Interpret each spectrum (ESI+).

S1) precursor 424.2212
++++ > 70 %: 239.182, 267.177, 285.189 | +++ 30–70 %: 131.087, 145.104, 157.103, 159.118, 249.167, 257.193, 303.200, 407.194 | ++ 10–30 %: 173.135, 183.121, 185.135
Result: Ion formula probably C22H34NO5S+. A better scan would help confirm this. (p = 0.71). Elutes at 230 s.
Peak assignments: m/z 407.194 C22H31O5S+ loss of NH3; m/z 183.121 C11H19S+; m/z 159.118 C12H15+; m/z 157.103 C12H13+; m/z 131.087 C10H11+

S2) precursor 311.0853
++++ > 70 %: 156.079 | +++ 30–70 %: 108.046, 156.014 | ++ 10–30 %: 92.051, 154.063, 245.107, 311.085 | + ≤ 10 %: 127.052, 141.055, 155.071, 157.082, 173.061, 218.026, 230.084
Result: [M+H]+ of C12H14N4O4S; best candidate, uncertain: Sulfadimethoxine, COc1cc(NS(=O)(=O)c2ccc(N)cc2)nc(OC)n1. A better scan would help confirm this. (p = 0.61). Elutes at 231 s.
Peak assignments: m/z 311.085 C12H15N4O4S+ (precursor); m/z 245.107 C12H13N4O2+ loss of H2O2S; m/z 156.014 C6H6NO2S+; m/z 155.071 C8H11O3+; m/z 108.046 C6H6NO+; m/z 92.051 C6H6N+
Ranked candidates for C12H14N4O4S [M+H]+: 0.61 Sulfadimethoxine, COc1cc(NS(=O)(=O)c2ccc(N)cc2)nc(OC)n1; 0.07 sulphamoprine, COc1cc(OC)nc(NS(=O)(=O)c2ccc(N)cc2)n1; 0.04 Sulfadoxine, COc1ncnc(NS(=O)(=O)c2ccc(N)cc2)c1OC; 0.28 other

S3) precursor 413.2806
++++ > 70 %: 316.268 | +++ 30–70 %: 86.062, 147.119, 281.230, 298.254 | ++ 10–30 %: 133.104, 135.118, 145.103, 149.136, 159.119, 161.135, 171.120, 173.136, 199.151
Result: Ion formula probably C19H41O9+. A better scan would help confirm this. Elutes at 231 s.

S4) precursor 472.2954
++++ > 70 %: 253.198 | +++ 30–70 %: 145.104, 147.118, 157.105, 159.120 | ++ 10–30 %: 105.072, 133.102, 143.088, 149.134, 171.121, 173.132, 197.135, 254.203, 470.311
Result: Ion formula probably C24H42NO8+. A better scan would help confirm this. (p = 0.76). Elutes at 233 s.
Peak assignments: m/z 253.198 C19H25+; m/z 197.135 C15H17+; m/z 173.132 C13H17+; m/z 149.134 C11H17+; m/z 147.118 C11H15+; m/z 145.104 C11H13+; m/z 143.088 C11H11+; m/z 133.102 C10H13+; m/z 105.072 C8H9+

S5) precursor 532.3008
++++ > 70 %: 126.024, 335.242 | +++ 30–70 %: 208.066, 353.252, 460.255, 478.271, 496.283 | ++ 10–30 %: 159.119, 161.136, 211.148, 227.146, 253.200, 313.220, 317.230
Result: Ion formula probably C26H46NO8S+. (p = 0.59). Elutes at 235 s.
Peak assignments: m/z 460.255 C26H38NO4S+ loss of H8O4; m/z 313.220 C18H33O2S+; m/z 253.200 C16H29S+; m/z 211.148 C16H19+; m/z 208.066 C7H14NO4S+; m/z 161.136 C9H21S+; m/z 159.119 C12H15+; m/z 126.024 C2H8NO3S+

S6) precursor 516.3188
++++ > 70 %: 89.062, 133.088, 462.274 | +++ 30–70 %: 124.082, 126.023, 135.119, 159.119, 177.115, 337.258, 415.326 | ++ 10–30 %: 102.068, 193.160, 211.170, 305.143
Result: Ion formula probably C26H46NO9+. A better scan would help confirm this. (p = 0.68). Elutes at 237 s.
Peak assignments: m/z 462.274 C22H40NO9+ loss of C4H6; m/z 211.170 C13H23O2+; m/z 193.160 C13H21O+; m/z 159.119 C12H15+; m/z 135.119 C10H15+; m/z 133.088 C6H13O3+; m/z 89.062 C4H9O2+

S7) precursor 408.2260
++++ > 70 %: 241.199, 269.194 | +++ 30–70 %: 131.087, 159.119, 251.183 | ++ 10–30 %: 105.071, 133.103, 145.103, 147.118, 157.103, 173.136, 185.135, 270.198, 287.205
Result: Ion formula probably C22H34NO4S+. A better scan would help confirm this. (p = 0.70). Elutes at 239 s.
Peak assignments: m/z 173.136 C10H21S+; m/z 159.119 C12H15+; m/z 157.103 C12H13+; m/z 147.118 C11H15+; m/z 133.103 C10H13+; m/z 131.087 C10H11+; m/z 105.071 C8H9+

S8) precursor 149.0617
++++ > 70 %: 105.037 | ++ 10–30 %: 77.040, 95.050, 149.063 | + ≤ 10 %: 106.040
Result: Ion formula probably C9H9O2+. A better scan would help confirm this. Much of the strong signal is not assigned to this ion. Elutes at 241 s.

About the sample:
Sample origin: Homo sapiens
Instrument: maXis
Preparation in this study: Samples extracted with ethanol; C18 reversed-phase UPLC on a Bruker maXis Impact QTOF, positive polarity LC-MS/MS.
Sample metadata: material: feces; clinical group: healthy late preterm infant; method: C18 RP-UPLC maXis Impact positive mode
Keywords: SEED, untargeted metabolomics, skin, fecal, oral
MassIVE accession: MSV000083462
